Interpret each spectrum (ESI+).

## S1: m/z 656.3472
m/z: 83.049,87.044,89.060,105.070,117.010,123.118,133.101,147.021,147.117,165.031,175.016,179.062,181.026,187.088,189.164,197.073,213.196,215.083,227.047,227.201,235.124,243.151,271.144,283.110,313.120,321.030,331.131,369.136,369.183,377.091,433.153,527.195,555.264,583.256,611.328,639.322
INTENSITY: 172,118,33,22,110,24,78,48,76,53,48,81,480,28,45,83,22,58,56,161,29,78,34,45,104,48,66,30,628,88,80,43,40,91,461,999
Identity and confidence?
Losses from the precursor: NH3 to 639.322. By mass alone: 147.117 C11H15+, 133.101 C10H13+, 87.044 C4H7O2+, 83.049 C5H7O+. Ranked ion formulas (unconfirmed): C33H56NO8P2+ (96% of fragment height). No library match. Elutes at 653 s.

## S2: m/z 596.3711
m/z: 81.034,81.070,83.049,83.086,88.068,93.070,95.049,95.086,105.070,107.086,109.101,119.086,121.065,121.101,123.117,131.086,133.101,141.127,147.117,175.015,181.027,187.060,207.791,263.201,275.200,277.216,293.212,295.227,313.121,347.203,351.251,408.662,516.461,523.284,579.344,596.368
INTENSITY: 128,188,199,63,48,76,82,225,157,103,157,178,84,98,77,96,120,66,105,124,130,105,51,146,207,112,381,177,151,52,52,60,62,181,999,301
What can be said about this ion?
Losses from the precursor: NH3 to 579.344. By mass alone: 147.117 C11H15+, 141.127 C9H17O+, 133.101 C10H13+, 131.086 C10H11+, 123.117 C9H15+, 121.101 C9H13+, 121.065 C8H9O+, 119.086 C9H11+, 109.101 C8H13+, 107.086 C8H11+, 105.070 C8H9+, 95.086 C7H11+, 95.049 C6H7O+, 93.070 C7H9+, 83.086 C6H11+, 83.049 C5H7O+, 81.070 C6H9+, 81.034 C5H5O+. Ranked ion formulas (unconfirmed): C34H50N3O6+ (91% of fragment height). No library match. Elutes at 655 s.

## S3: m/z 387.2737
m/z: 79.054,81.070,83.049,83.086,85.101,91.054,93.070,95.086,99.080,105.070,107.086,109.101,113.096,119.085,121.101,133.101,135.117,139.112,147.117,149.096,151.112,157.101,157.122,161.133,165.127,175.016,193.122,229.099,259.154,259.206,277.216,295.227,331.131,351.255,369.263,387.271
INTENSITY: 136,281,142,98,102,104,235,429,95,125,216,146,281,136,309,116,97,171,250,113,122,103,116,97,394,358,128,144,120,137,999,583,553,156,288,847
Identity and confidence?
Losses from the precursor: H2O to 369.263. By mass alone: 165.127 C11H17O+, 161.133 C12H17+, 157.122 C9H17O2+, 157.101 C12H13+, 151.112 C10H15O+, 149.096 C10H13O+, 147.117 C11H15+, 139.112 C9H15O+, 135.117 C10H15+, 133.101 C10H13+, 121.101 C9H13+, 119.085 C9H11+, 113.096 C7H13O+, 109.101 C8H13+, 107.086 C8H11+, 105.070 C8H9+, 99.080 C6H11O+, 95.086 C7H11+, 93.070 C7H9+, 91.054 C7H7+, 85.101 C6H13+, 83.086 C6H11+, 83.049 C5H7O+, 81.070 C6H9+, 79.054 C6H7+. No confident formula. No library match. Elutes at 585 s.

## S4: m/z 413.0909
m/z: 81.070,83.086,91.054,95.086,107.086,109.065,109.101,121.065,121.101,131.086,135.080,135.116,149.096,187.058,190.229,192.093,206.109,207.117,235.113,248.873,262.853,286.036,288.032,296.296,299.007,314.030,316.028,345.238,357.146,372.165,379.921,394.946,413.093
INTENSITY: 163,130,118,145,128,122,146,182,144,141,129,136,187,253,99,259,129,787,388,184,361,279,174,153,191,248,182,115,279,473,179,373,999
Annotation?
By mass alone: 149.096 C10H13O+, 135.080 C9H11O+, 131.086 C10H11+, 121.101 C9H13+, 121.065 C8H9O+, 109.101 C8H13+, 109.065 C7H9O+, 107.086 C8H11+, 95.086 C7H11+, 91.054 C7H7+, 83.086 C6H11+, 81.070 C6H9+. No confident formula. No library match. Elutes at 636 s.

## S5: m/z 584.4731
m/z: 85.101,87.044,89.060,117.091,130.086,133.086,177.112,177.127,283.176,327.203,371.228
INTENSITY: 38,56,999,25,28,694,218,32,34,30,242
annotation: -,C4H7O2+,C4H9O2+,-,-,C6H13O3+,C8H17O4+,-,-,-,C16H35O9+
Best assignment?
Tentatively CCCCCCCCCCCCCCOCCOCCOCCOCCOCCOCCOCCOCCO or a related isomer (C30H62O9, [M+NH4]+). Likely class: Organooxygen compounds. Elutes at 675 s.
Structure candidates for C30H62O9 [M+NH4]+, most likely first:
  CCCCCCCCCCCCCCOCCOCCOCCOCCOCCOCCOCCOCCO (60%)
  other (40%)

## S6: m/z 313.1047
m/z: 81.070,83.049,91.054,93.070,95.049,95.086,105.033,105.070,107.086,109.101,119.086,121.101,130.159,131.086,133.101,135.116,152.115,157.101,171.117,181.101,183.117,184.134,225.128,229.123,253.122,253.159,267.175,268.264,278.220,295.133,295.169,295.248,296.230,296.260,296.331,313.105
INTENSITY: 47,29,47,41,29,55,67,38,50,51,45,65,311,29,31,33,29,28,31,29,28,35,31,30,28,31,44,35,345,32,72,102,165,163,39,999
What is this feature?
Composition C16H18NaO5+; not identified further. Another ion of the same compound would help confirm this. Elutes at 571 s.

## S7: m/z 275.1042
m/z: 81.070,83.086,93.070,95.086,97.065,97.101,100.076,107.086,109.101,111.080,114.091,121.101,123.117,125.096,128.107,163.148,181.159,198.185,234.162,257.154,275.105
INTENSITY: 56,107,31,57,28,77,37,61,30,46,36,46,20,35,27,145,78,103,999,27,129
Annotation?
Composition C17H16NaO2+; not identified further. Another ion of the same compound would help confirm this. Some main peaks are unassigned, so the spectrum may be mixed. Elutes at 590 s.

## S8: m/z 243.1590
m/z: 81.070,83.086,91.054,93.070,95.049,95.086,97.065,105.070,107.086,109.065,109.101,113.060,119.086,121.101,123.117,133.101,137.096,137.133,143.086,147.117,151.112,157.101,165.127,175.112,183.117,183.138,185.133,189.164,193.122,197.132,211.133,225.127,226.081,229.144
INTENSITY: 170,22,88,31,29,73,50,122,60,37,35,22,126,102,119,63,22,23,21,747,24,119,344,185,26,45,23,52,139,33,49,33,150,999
annotation: C6H9+,-,C7H7+,-,-,C7H11+,C6H9O+,C8H9+,C8H11+,-,-,-,C9H11+,C9H13+,C9H15+,C10H13+,-,-,-,C11H15+ (loss of C2H8O4),-,C12H13+ (loss of CH10O4),C11H17O+ (loss of C2H6O3),C12H15O+ (loss of CH8O3),-,C11H19O2+ (loss of C2H4O2),-,-,C12H17O2+ (loss of CH6O2),-,C12H19O3+ (loss of CH4O),-,-,C12H21O4+ (loss of CH2)
What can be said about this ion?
A weak lead: FA 12:2;O2 methyl ester, C13H22O4, [M+H]+. Elutes at 544 s.

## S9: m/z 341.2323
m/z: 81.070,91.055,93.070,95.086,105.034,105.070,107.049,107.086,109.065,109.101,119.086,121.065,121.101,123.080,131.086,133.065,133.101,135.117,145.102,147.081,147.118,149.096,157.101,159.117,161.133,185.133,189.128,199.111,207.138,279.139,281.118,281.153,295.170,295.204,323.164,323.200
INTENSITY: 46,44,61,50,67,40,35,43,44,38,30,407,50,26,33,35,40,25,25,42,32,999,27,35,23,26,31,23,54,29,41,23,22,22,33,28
annotation: C6H9+,C7H7+,C7H9+,C7H11+,C7H5O+,-,-,C8H11+,C7H9O+,-,-,C8H9O+,C9H13+,-,-,-,-,-,-,C10H11O+,-,C10H13O+,-,-,-,-,-,-,C13H19O2+,-,-,-,-,-,-,-
Best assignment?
Tentative composition C19H33O5+. Elutes at 591 s.

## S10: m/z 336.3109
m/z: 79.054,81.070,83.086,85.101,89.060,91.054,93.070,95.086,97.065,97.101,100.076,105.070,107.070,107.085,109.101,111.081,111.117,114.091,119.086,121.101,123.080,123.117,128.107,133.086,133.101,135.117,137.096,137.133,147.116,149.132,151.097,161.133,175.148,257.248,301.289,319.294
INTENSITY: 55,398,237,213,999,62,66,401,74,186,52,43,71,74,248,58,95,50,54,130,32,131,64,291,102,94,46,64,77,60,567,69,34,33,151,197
annotation: C6H7+,C6H9+,C6H11+,C6H13+,-,C7H7+,C7H9+,C7H11+,C6H9O+,C7H13+,-,C8H9+,C4H11O3+,C8H11+,C8H13+,C7H11O+,C8H15+,-,C9H11+,C9H13+,-,C9H15+,-,-,C10H13+,C10H15+,C9H13O+,C10H17+,C11H15+,C11H17+,C6H15O4+,C12H17+,-,-,-,-
What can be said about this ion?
[M+NH4]+ of C18H38O4; probably Triethylene Glycol Monododecyl Ether, CCCCCCCCCCCCOCCOCCOCCO or a near isomer. Likely class: Organooxygen compounds. Elutes at 678 s.
Structure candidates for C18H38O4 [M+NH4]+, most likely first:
  Triethylene Glycol Monododecyl Ether, CCCCCCCCCCCCOCCOCCOCCO (78%)
  2-[2-[2-(3-methylundecoxy)ethoxy]ethoxy]ethanol, CCCCCCCCC(C)CCOCCOCCOCCO (3%)
  other (19%)

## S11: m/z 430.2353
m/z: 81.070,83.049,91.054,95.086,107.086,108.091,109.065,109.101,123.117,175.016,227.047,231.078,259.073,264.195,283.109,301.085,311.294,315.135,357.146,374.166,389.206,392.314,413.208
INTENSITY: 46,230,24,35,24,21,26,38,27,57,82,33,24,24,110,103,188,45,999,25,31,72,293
annotation: C6H9+,C5H7O+,-,-,-,-,-,-,-,C6H8O4P+,C10H12O4P+,-,-,-,C14H20O4P+,-,-,C15H24O5P+,C17H26O6P+ (loss of C4H11N),-,-,-,C21H34O6P+ (loss of NH3)
What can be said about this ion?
Tentative composition C21H37NO6P+. Elutes at 630 s.

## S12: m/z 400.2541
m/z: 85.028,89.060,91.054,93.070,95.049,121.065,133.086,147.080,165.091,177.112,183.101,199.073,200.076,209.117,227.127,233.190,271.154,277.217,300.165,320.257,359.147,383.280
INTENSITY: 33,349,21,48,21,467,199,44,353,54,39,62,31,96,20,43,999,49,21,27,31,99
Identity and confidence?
Tentative composition C18H40O7P+. What was isolated is the M+1 isotope of that ion. Elutes at 629 s.

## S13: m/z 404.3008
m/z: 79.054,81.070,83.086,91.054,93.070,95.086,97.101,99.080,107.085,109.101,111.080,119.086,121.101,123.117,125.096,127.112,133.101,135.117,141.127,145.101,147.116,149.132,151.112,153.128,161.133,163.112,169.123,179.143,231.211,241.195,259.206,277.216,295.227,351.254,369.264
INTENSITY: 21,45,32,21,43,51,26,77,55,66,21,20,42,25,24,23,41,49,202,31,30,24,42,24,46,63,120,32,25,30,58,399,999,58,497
annotation: -,C6H9+,-,-,C7H9+,C7H11+,-,C6H11O+,C8H11+,C8H13+,-,-,C9H13+,-,-,-,C10H13+,C10H15+,C9H17O+,-,-,-,C10H15O+,-,C12H17+,C11H15O+,C10H17O2+,-,-,-,C18H27O+,C18H29O2+,C18H31O3+,C21H35O4+ (loss of 2 H2O + NH3),C21H37O5+ (loss of H2O + NH3)
Annotation?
A weak lead: MG 18:2;O2, C21H38O6, [M+NH4]+. Elutes at 570 s.

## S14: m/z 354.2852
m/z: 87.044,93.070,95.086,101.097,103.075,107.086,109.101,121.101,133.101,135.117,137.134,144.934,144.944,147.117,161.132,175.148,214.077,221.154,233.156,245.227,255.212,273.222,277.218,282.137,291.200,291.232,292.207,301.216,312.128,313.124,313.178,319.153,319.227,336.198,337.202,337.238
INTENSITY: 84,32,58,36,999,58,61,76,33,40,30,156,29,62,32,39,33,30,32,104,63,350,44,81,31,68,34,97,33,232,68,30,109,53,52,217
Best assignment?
Tentative composition C17H40NO6+. This spectrum alone may not be enough to confirm it. Some main peaks are unassigned, so the spectrum may be mixed. Elutes at 596 s.

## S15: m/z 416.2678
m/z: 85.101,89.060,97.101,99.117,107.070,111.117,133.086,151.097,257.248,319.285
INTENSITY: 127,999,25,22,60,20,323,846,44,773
annotation: C6H13+,C4H9O2+,-,-,C4H11O3+,-,C6H13O3+,C6H15O4+,C16H33O2+,C18H39O4+ (loss of H3NO3S)
Identity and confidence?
[M+NH4]+ of C18H38O7S; probably 2-[2-(2-dodecoxyethoxy)ethoxy]ethyl hydrogen sulfate, CCCCCCCCCCCCOCCOCCOCCOS(=O)(=O)O or a near isomer. Likely class: Organic sulfuric acids and derivatives. Elutes at 679 s.
Structure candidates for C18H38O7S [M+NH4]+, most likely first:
  2-[2-(2-dodecoxyethoxy)ethoxy]ethyl hydrogen sulfate, CCCCCCCCCCCCOCCOCCOCCOS(=O)(=O)O (70%)
  other (30%)

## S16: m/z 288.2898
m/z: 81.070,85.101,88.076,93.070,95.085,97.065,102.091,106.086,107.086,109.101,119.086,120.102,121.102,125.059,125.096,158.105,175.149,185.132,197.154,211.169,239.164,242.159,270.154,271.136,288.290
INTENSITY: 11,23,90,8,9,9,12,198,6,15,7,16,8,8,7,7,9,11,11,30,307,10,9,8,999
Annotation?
Composition C17H38NO2+; not identified further. Elutes at 537 s.

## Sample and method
Source given for the study: environmental samples
Acquired on: Q Exactive
Sample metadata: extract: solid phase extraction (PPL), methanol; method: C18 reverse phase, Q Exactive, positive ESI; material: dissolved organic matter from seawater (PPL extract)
Dataset: Lab ETNP 2017 and 2018
